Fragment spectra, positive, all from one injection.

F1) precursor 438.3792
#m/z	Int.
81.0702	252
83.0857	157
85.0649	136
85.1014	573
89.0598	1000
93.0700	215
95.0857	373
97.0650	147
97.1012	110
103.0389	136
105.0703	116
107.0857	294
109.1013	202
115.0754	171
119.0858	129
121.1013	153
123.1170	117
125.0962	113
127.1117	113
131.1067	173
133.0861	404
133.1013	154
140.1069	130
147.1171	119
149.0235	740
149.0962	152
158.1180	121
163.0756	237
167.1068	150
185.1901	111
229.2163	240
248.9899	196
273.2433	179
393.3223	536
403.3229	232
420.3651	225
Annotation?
Ion C23H52NO6+, likely [M+NH4]+ of C23H48O6; structure open. A better scan would help confirm this. Retention time: 10.7 min.
Peaks: 81.0702 = C6H9+; 83.0857 = C6H11+; 85.0649 = C5H9O+; 85.1014 = C6H13+; 93.0700 = C7H9+; 95.0857 = C7H11+; 97.0650 = C6H9O+; 97.1012 = C7H13+; 103.0389 = C4H7O3+; 105.0703 = C8H9+; 107.0857 = C8H11+; 109.1013 = C8H13+; 115.0754 = C6H11O2+; 119.0858 = C9H11+; 121.1013 = C9H13+; 123.1170 = C9H15+; 125.0962 = C8H13O+; 127.1117 = C8H15O+; 131.1067 = C7H15O2+; 133.1013 = C10H13+; 147.1171 = C11H15+; 149.0962 = C10H13O+; 158.1180 = C8H16NO2+; 167.1068 = C10H15O2+; 185.1901 = C12H25O+; 229.2163 = C14H29O2+; 393.3223 = C21H45O6+ (C2H7N lost)

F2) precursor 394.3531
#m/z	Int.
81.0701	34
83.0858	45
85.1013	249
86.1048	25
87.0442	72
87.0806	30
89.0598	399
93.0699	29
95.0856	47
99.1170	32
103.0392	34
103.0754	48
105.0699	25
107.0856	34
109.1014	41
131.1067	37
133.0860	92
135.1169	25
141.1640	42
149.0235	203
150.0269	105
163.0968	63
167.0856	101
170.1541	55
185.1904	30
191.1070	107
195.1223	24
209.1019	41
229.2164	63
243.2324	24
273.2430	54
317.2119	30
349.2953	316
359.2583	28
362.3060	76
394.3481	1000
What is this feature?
Neutral losses: C2H7N to 349.2953. By mass alone: 170.1541 C10H20NO+, 163.0968 C7H15O4+, 141.1640 C10H21+, 135.1169 C10H15+, 133.0860 C6H13O3+, 131.1067 C7H15O2+, 109.1014 C8H13+, 107.0856 C8H11+, 105.0699 C8H9+, 103.0754 C5H11O2+, 103.0392 C4H7O3+, 99.1170 C7H15+, 95.0856 C7H11+, 93.0699 C7H9+, 89.0598 C4H9O2+, 87.0806 C5H11O+, 87.0442 C4H7O2+, 85.1013 C6H13+, 83.0858 C6H11+, 81.0701 C6H9+. Often a marker: 133.0860 (polyethylene glycol unit), 89.0598 (polyethylene glycol unit); isomers are possible. Retention time: 10.7 min.

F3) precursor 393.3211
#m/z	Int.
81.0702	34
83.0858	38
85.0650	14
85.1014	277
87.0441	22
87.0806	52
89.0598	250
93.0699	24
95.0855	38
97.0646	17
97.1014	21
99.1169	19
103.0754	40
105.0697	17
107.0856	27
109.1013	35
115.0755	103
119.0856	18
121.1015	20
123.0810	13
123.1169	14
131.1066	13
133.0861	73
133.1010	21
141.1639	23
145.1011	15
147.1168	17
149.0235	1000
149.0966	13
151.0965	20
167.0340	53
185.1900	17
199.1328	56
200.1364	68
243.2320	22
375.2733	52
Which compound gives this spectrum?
Ion C21H45O6+, likely [M+H]+ of C21H44O6; structure open. Retention time: 10.7 min.

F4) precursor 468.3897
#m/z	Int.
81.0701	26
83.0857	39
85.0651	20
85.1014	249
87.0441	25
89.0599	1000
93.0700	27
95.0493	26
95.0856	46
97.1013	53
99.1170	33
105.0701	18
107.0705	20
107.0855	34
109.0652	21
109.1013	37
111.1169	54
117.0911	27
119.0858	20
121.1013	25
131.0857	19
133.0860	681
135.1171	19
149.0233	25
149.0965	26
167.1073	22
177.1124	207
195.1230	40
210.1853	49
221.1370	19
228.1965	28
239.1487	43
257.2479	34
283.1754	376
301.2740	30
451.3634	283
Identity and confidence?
Ion C24H54NO7+, likely [M+NH4]+ of C24H50O7; structure open. Likely class: Organooxygen compounds. Retention time: 10.7 min.
Ranked candidates for C24H50O7 [M+NH4]+: 38% Hexaethylene glycol monododecyl ether, CCCCCCCCCCCCOCCOCCOCCOCCOCCOCCO; 5% CCCCCCCCCCC(C)OCCOCCOCCOCCOCCOCCO (in silico); 57% none of these
Peaks: 85.1014 = C6H13+; 95.0856 = C7H11+; 97.1013 = C7H13+; 111.1169 = C8H15+; 195.1230 = C8H19O5+; 210.1853 = C13H24NO+; 239.1487 = C10H23O6+; 283.1754 = C12H27O7+; 451.3634 = C24H51O7+ (NH3 lost)

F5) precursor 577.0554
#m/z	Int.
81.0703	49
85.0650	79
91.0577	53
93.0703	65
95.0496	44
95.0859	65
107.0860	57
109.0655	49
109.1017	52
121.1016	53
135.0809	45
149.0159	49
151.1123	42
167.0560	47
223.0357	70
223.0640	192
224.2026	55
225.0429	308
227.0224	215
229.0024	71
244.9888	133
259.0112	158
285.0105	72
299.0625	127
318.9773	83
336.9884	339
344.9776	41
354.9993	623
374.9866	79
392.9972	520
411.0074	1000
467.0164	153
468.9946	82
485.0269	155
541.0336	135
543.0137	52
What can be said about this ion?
Neutral losses: 2 H2O to 541.0336. By mass alone: 121.1016 C9H13+, 109.1017 C8H13+, 107.0860 C8H11+, 95.0859 C7H11+, 93.0703 C7H9+, 85.0650 C5H9O+. Retention time: 10.7 min.

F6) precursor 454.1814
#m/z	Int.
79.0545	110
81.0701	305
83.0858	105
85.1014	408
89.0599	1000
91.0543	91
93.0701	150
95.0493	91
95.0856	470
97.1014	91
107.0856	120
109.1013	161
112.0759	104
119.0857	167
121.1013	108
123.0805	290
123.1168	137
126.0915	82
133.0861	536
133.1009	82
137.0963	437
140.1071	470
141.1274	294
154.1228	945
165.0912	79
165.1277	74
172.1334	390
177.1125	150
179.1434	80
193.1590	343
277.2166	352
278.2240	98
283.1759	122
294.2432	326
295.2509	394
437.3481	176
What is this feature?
By mass alone: 172.1334 C9H18NO2+, 165.1277 C11H17O+, 165.0912 C10H13O2+, 154.1228 C9H16NO+, 141.1274 C9H17O+, 140.1071 C8H14NO+, 137.0963 C9H13O+, 133.1009 C10H13+, 133.0861 C6H13O3+, 126.0915 C7H12NO+, 123.1168 C9H15+, 123.0805 C8H11O+, 121.1013 C9H13+, 119.0857 C9H11+, 112.0759 C6H10NO+, 109.1013 C8H13+, 107.0856 C8H11+, 97.1014 C7H13+, 95.0856 C7H11+, 95.0493 C6H7O+, 93.0701 C7H9+, 91.0543 C7H7+, 89.0599 C4H9O2+, 85.1014 C6H13+, 83.0858 C6H11+, 81.0701 C6H9+, 79.0545 C6H7+. Often a marker: 133.0861 (polyethylene glycol unit), 89.0599 (polyethylene glycol unit); isomers are possible. Retention time: 10.7 min.

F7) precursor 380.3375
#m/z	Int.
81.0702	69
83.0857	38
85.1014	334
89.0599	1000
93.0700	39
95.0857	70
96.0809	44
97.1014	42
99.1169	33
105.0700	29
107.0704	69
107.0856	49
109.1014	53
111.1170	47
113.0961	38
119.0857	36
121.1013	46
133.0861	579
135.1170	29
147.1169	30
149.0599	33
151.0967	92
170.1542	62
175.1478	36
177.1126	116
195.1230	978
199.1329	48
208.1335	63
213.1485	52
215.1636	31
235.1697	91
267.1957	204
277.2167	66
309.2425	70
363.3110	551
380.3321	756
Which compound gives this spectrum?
Neutral losses: NH3 to 363.3110. By mass alone: 170.1542 C10H20NO+, 151.0967 C6H15O4+, 133.0861 C6H13O3+, 109.1014 C8H13+, 107.0704 C4H11O3+, 95.0857 C7H11+, 89.0599 C4H9O2+, 85.1014 C6H13+, 81.0702 C6H9+. Often a marker: 133.0861 (polyethylene glycol unit), 89.0599 (polyethylene glycol unit); isomers are possible. Retention time: 10.7 min.

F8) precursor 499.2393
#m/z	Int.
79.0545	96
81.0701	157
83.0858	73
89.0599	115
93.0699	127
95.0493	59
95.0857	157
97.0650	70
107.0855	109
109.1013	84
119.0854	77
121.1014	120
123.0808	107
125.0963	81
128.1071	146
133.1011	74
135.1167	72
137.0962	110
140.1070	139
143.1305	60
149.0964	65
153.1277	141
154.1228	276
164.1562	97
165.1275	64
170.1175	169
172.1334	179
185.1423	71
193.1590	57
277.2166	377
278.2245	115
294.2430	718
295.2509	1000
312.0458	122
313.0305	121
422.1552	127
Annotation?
By mass alone: 172.1334 C9H18NO2+, 170.1175 C9H16NO2+, 165.1275 C11H17O+, 154.1228 C9H16NO+, 153.1277 C10H17O+, 149.0964 C10H13O+, 140.1070 C8H14NO+, 137.0962 C9H13O+, 135.1167 C10H15+, 133.1011 C10H13+, 128.1071 C7H14NO+, 125.0963 C8H13O+, 123.0808 C8H11O+, 121.1014 C9H13+, 119.0854 C9H11+, 109.1013 C8H13+, 107.0855 C8H11+, 97.0650 C6H9O+, 95.0857 C7H11+, 95.0493 C6H7O+, 93.0699 C7H9+, 89.0599 C4H9O2+, 83.0858 C6H11+, 81.0701 C6H9+, 79.0545 C6H7+. Retention time: 10.8 min.

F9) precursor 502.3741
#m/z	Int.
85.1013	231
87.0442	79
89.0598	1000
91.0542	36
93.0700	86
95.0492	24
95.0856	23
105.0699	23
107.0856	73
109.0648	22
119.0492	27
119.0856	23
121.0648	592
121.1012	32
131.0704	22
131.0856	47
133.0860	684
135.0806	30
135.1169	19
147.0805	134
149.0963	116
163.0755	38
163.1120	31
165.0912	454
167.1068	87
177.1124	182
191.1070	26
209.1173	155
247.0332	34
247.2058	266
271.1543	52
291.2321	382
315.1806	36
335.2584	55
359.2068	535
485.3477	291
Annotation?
Tentatively CCCCCCCCCc1ccc(OCCOCCOCCOCCOCCOCCO)cc1 or a related isomer (C27H48O7, [M+NH4]+). Likely class: Benzene and substituted derivatives. Retention time: 10.8 min.
Ranked candidates for C27H48O7 [M+NH4]+: 21% CCCCCCC(C)(C)c1ccc(OCCOCCOCCOCCOCCOCCO)cc1; 14% CCCCCCCCCc1ccc(OCCOCCOCCOCCOCCOCCO)cc1; 65% none of these
Peaks: 85.1013 = C6H13+; 87.0442 = C4H7O2+; 93.0700 = C7H9+; 107.0856 = C8H11+; 121.0648 = C8H9O+; 131.0856 = C10H11+; 147.0805 = C10H11O+; 149.0963 = C10H13O+; 165.0912 = C10H13O2+; 167.1068 = C10H15O2+; 209.1173 = C12H17O3+; 247.2058 = C17H27O+; 271.1543 = C14H23O5+; 359.2068 = C18H31O7+; 485.3477 = C27H49O7+ (NH3 lost)

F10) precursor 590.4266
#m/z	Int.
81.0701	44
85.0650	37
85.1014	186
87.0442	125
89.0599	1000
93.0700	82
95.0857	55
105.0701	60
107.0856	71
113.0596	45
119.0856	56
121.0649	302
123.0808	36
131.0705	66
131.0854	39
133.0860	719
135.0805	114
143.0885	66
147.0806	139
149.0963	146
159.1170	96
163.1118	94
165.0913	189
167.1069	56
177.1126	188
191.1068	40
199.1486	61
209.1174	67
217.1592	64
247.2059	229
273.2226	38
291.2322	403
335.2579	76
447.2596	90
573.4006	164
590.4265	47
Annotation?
Tentatively CCCCCCCCCc1ccc(OCCOCCOCCOCCOCCOCCOCCOCCO)cc1 or a related isomer (C31H56O9, [M+NH4]+). Retention time: 10.8 min.
Ranked candidates for C31H56O9 [M+NH4]+: 30% CCCCCCCCCc1ccc(OCCOCCOCCOCCOCCOCCOCCOCCO)cc1; 20% CCCCCCC(C)(C)c1ccc(OCCOCCOCCOCCOCCOCCOCCOCCO)cc1; 50% none of these
Peaks: 81.0701 = C6H9+; 85.1014 = C6H13+; 87.0442 = C4H7O2+; 93.0700 = C7H9+; 95.0857 = C7H11+; 105.0701 = C8H9+; 107.0856 = C8H11+; 113.0596 = C6H9O2+; 119.0856 = C9H11+; 121.0649 = C8H9O+; 131.0705 = C6H11O3+; 135.0805 = C9H11O+; 147.0806 = C10H11O+; 149.0963 = C10H13O+; 159.1170 = C12H15+; 163.1118 = C11H15O+; 165.0913 = C10H13O2+; 167.1069 = C10H15O2+; 199.1486 = C15H19+; 209.1174 = C12H17O3+; 217.1592 = C15H21O+; 247.2059 = C17H27O+; 291.2322 = C19H31O2+; 447.2596 = C22H39O9+; 573.4006 = C31H57O9+ (NH3 lost); 590.4265 = precursor

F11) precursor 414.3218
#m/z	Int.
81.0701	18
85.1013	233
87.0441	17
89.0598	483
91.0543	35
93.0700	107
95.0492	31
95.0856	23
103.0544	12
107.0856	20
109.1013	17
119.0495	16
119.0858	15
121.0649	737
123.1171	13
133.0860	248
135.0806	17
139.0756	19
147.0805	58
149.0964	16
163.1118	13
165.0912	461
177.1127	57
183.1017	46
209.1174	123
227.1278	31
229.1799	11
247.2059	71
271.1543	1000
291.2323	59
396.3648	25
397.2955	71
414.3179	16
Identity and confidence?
Ion C23H44NO5+, likely [M+NH4]+ of C23H40O5; structure open. Retention time: 10.8 min.
Ranked candidates for C23H40O5 [M+NH4]+: 30% CCCCCCC(C)(C)c1ccc(OCCOCCOCCOCCO)cc1; 70% none of these
Peaks: 85.1013 = C6H13+; 93.0700 = C7H9+; 121.0649 = C8H9O+; 147.0805 = C10H11O+; 165.0912 = C10H13O2+; 183.1017 = C10H15O3+; 209.1174 = C12H17O3+; 271.1543 = C14H23O5+; 397.2955 = C23H41O5+ (NH3 lost); 414.3179 = precursor

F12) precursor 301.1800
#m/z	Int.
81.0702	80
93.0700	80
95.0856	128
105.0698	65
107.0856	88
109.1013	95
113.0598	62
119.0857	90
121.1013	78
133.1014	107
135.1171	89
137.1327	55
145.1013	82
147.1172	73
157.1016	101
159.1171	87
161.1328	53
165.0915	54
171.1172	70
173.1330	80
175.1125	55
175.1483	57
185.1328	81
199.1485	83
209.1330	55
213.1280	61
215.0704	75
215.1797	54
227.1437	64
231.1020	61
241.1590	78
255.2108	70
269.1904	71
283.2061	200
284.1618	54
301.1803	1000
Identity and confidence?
Composition C19H25O3+; not identified further. May be an in-source fragment. Retention time: 10.8 min.
Peaks: 81.0702 = C6H9+; 93.0700 = C7H9+; 95.0856 = C7H11+; 105.0698 = C8H9+; 107.0856 = C8H11+; 109.1013 = C8H13+; 113.0598 = C6H9O2+; 119.0857 = C9H11+; 121.1013 = C9H13+; 133.1014 = C10H13+; 135.1171 = C10H15+; 137.1327 = C10H17+; 145.1013 = C11H13+; 147.1172 = C11H15+; 157.1016 = C12H13+; 159.1171 = C12H15+; 161.1328 = C12H17+; 165.0915 = C10H13O2+; 171.1172 = C13H15+; 173.1330 = C13H17+; 175.1125 = C12H15O+; 175.1483 = C13H19+; 185.1328 = C14H17+; 199.1485 = C15H19+; 209.1330 = C16H17+ (C3H8O3 lost); 213.1280 = C15H17O+ (C4H8O2 lost); 215.0704 = C13H11O3+ (C6H14 lost); 215.1797 = C16H23+ (C3H2O3 lost); 227.1437 = C16H19O+ (C3H6O2 lost); 231.1020 = C14H15O3+ (C5H10 lost); 241.1590 = C17H21O+ (C2H4O2 lost); 301.1803 = precursor

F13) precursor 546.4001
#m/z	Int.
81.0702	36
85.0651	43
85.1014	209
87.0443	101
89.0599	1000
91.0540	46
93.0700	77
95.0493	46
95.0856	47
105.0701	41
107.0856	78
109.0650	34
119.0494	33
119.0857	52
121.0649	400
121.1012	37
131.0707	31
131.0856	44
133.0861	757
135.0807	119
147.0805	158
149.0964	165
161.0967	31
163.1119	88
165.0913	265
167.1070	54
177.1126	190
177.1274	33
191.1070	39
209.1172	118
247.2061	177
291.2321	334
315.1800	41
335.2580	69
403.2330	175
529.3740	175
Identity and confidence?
Tentatively CCCCCCCCCc1ccc(OCCOCCOCCOCCOCCOCCOCCO)cc1 or a related isomer (C29H52O8, [M+NH4]+). Likely class: Benzene and substituted derivatives. Retention time: 10.8 min.
Ranked candidates for C29H52O8 [M+NH4]+: 22% CCCCCCCCCc1ccc(OCCOCCOCCOCCOCCOCCOCCO)cc1; 18% CCCCCCC(C)(C)c1ccc(OCCOCCOCCOCCOCCOCCOCCO)cc1; 60% none of these
Peaks: 85.0651 = C5H9O+; 85.1014 = C6H13+; 87.0443 = C4H7O2+; 91.0540 = C7H7+; 93.0700 = C7H9+; 95.0493 = C6H7O+; 95.0856 = C7H11+; 105.0701 = C8H9+; 107.0856 = C8H11+; 119.0857 = C9H11+; 121.0649 = C8H9O+; 131.0856 = C10H11+; 135.0807 = C9H11O+; 147.0805 = C10H11O+; 149.0964 = C10H13O+; 163.1119 = C11H15O+; 165.0913 = C10H13O2+; 167.1070 = C10H15O2+; 209.1172 = C12H17O3+; 247.2061 = C17H27O+; 291.2321 = C19H31O2+; 315.1800 = C16H27O6+; 403.2330 = C20H35O8+; 529.3740 = C29H53O8+ (NH3 lost)

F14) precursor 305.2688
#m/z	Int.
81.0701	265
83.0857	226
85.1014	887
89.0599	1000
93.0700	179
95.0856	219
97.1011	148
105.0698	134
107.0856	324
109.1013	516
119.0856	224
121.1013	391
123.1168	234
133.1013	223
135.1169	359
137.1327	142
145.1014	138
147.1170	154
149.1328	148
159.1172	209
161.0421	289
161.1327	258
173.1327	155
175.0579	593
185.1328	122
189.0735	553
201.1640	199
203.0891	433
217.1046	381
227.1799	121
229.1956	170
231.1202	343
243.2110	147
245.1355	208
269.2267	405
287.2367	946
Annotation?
Composition C17H37O4+; not identified further. A better scan would help confirm this. Retention time: 10.8 min.

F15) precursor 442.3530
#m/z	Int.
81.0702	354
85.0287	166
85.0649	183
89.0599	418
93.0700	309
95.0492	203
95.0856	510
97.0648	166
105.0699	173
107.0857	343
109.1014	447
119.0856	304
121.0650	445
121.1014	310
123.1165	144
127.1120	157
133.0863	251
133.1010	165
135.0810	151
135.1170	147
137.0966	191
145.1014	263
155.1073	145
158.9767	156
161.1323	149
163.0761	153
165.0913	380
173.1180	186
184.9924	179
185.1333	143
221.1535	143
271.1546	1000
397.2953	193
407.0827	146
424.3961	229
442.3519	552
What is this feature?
Ion C25H48NO5+, likely [M+NH4]+ of C25H44O5; structure open. Retention time: 10.8 min.
Peaks: 81.0702 = C6H9+; 85.0287 = C4H5O2+; 85.0649 = C5H9O+; 93.0700 = C7H9+; 95.0492 = C6H7O+; 95.0856 = C7H11+; 97.0648 = C6H9O+; 105.0699 = C8H9+; 107.0857 = C8H11+; 109.1014 = C8H13+; 119.0856 = C9H11+; 121.0650 = C8H9O+; 121.1014 = C9H13+; 123.1165 = C9H15+; 127.1120 = C8H15O+; 133.1010 = C10H13+; 135.0810 = C9H11O+; 135.1170 = C10H15+; 137.0966 = C9H13O+; 145.1014 = C11H13+; 155.1073 = C9H15O2+; 161.1323 = C12H17+; 163.0761 = C10H11O2+; 165.0913 = C10H13O2+; 173.1180 = C9H17O3+; 185.1333 = C14H17+; 221.1535 = C14H21O2+; 271.1546 = C14H23O5+; 397.2953 = C23H41O5+ (C2H7N lost); 442.3519 = precursor

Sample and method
Source given for the study: environmental samples
Acquired on: Q Exactive
Study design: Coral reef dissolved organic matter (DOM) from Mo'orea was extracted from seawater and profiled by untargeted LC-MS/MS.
Method: Q Exactive LC-MS/MS, PPL extract
Material: seawater DOM (PPL extract)
Setting: coral reef, Mo'orea
Data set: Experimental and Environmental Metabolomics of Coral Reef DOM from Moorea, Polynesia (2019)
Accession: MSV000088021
